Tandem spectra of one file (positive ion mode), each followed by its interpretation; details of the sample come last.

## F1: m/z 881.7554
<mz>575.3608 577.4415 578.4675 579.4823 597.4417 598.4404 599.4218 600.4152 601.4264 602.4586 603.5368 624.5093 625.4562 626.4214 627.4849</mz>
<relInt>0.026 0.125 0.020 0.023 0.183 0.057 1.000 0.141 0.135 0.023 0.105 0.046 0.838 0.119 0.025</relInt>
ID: The ion is C55H102NaO6+. A better scan would help confirm this. Some main peaks are unassigned, so the spectrum may be mixed. Retention 28.3 min.

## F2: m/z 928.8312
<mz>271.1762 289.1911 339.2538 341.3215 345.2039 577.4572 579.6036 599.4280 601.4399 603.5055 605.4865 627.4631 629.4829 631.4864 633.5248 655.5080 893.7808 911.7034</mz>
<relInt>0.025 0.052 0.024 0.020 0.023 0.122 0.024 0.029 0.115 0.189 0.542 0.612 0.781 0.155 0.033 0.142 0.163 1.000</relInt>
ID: Ion formula probably C59H110NO6+. Some main peaks are unassigned, so the spectrum may be mixed. Retention 28.3 min.

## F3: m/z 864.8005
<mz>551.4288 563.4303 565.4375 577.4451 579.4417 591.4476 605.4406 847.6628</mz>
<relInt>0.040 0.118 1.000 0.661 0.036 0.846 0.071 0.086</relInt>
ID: Ion formula probably C54H106NO6+. A better scan would help confirm this. Some main peaks are unassigned, so the spectrum may be mixed. Retention 28.3 min.

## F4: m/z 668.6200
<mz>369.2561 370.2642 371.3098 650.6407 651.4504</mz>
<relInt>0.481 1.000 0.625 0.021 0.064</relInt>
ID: Ion formula probably C41H82NO5+. A better scan would help confirm this. Some main peaks are unassigned, so the spectrum may be mixed. Retention 28.3 min.

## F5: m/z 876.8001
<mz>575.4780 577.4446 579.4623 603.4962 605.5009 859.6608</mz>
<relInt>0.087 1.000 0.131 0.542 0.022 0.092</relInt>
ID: Ion formula probably C55H106NO6+. A better scan would help confirm this. Some main peaks are unassigned, so the spectrum may be mixed. Retention 28.3 min.

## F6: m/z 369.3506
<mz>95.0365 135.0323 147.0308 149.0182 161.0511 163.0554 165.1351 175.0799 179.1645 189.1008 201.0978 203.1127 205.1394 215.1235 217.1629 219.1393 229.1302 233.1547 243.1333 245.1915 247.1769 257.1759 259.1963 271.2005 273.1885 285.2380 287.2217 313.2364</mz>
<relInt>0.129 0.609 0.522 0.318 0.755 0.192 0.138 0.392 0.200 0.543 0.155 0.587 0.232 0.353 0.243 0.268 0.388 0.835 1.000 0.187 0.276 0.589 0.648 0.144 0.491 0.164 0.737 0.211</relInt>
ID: The ion is C27H45+. A better scan would help confirm this. Some main peaks are unassigned, so the spectrum may be mixed. Retention 28.3 min.

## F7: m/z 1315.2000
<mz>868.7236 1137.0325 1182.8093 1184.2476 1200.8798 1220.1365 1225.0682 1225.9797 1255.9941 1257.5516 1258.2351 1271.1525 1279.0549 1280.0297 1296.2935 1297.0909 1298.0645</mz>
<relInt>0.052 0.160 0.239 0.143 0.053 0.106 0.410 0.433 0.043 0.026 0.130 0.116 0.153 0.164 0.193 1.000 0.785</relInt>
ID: Ion formula probably C90H156NO4+. This ion alone may not settle the call. Some main peaks are unassigned, so the spectrum may be mixed. Retention 28.3 min.

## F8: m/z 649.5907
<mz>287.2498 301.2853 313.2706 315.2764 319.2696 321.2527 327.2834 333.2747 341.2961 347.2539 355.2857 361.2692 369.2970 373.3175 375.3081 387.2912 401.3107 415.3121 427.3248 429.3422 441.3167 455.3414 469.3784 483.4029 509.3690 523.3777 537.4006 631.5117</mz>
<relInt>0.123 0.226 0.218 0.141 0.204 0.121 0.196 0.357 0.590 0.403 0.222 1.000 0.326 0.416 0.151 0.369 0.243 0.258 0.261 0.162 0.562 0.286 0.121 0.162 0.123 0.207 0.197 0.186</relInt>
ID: Ion formula probably C45H77O2+. A better scan would help confirm this. Some main peaks are unassigned, so the spectrum may be mixed. Retention 28.4 min.

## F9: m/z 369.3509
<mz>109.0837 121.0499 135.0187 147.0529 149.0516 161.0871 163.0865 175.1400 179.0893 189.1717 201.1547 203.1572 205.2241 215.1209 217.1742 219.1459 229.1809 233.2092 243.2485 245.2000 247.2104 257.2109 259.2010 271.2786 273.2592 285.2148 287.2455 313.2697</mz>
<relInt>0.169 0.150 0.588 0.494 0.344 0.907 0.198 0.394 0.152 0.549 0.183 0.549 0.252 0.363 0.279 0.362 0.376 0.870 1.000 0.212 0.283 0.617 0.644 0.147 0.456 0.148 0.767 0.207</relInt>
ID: The ion is C27H45+. A better scan would help confirm this. Some main peaks are unassigned, so the spectrum may be mixed. Retention 28.5 min.

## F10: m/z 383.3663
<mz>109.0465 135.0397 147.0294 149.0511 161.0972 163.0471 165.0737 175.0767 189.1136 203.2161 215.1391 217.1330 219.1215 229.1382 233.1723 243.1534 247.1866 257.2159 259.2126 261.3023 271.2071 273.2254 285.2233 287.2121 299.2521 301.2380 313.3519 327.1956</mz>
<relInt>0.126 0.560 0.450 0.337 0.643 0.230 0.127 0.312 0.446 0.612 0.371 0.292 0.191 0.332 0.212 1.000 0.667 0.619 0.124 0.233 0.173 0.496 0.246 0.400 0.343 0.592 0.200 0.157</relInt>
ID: The ion is C28H47+. A better scan would help confirm this. Some main peaks are unassigned, so the spectrum may be mixed. Retention 28.6 min.

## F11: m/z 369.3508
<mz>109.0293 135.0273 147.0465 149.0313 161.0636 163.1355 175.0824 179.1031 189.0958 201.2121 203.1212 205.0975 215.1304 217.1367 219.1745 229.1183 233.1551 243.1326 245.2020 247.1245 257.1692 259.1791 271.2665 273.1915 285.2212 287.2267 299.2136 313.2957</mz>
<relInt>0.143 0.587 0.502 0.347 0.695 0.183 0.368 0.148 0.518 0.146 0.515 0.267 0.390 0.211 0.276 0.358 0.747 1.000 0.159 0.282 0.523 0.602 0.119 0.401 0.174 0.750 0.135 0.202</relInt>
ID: The ion is C27H45+. A better scan would help confirm this. Some main peaks are unassigned, so the spectrum may be mixed. Retention 28.6 min.

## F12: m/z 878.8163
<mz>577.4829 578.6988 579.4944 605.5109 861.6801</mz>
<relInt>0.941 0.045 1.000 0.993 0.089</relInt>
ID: The ion is C55H108NO6+. A better scan would help confirm this. Some main peaks are unassigned, so the spectrum may be mixed. Retention 28.7 min.

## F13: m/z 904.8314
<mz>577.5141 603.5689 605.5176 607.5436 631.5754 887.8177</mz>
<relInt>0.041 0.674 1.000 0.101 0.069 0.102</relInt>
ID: Ion formula probably C57H110NO6+. A better scan would help confirm this. Retention 28.7 min.

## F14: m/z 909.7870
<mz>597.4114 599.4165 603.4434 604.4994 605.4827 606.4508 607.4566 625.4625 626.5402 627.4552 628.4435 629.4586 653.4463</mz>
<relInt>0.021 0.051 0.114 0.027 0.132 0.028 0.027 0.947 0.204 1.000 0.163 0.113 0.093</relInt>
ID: The ion is C57H106NaO6+. A better scan would help confirm this. Retention 28.7 min.

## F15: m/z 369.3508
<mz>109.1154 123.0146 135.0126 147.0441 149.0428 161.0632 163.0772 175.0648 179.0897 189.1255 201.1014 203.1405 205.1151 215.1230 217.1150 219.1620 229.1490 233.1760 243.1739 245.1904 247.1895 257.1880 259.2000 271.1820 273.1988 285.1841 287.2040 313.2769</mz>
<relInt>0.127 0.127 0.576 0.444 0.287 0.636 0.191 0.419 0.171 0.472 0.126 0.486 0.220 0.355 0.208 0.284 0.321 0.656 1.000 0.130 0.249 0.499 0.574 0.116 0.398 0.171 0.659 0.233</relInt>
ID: Ion formula probably C27H45+. A better scan would help confirm this. Some main peaks are unassigned, so the spectrum may be mixed. Retention 28.8 min.

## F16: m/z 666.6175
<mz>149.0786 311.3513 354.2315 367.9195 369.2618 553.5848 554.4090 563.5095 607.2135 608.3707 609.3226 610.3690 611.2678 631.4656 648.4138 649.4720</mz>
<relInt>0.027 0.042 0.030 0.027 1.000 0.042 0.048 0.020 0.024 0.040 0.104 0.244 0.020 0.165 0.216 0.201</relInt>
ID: Ion formula probably C45H80NO2+. A better scan would help confirm this. Some main peaks are unassigned, so the spectrum may be mixed. Retention 28.9 min.

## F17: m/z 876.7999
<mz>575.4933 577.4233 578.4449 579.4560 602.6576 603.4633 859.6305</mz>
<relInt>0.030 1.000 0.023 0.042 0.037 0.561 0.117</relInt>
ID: The ion is C55H106NO6+. A better scan would help confirm this. Some main peaks are unassigned, so the spectrum may be mixed. Retention 28.9 min.

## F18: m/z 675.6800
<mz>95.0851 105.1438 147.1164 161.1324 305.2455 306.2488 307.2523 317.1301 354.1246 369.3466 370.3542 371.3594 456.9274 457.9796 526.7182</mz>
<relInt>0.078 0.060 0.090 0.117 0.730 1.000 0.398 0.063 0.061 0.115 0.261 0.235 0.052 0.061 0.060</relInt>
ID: Small ions: 161.1324 C12H17+, 147.1164 C11H15+, 95.0851 C7H11+. Retention 28.9 min.

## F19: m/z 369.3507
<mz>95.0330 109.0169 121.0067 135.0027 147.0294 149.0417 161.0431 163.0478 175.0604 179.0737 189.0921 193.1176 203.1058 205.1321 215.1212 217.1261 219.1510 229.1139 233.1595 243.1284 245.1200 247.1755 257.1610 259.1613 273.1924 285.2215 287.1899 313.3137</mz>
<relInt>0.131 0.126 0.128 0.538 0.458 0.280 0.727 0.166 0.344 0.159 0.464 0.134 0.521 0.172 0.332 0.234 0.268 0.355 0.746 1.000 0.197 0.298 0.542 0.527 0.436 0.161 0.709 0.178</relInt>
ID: The ion is C27H45+. A better scan would help confirm this. Some main peaks are unassigned, so the spectrum may be mixed. Retention 29.0 min.

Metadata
Source: Homo sapiens
MS platform: LTQ Velos ETD
Clinical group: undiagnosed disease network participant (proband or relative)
Method: LC-MS/MS lipidomics, positive mode
Material: blood plasma
Data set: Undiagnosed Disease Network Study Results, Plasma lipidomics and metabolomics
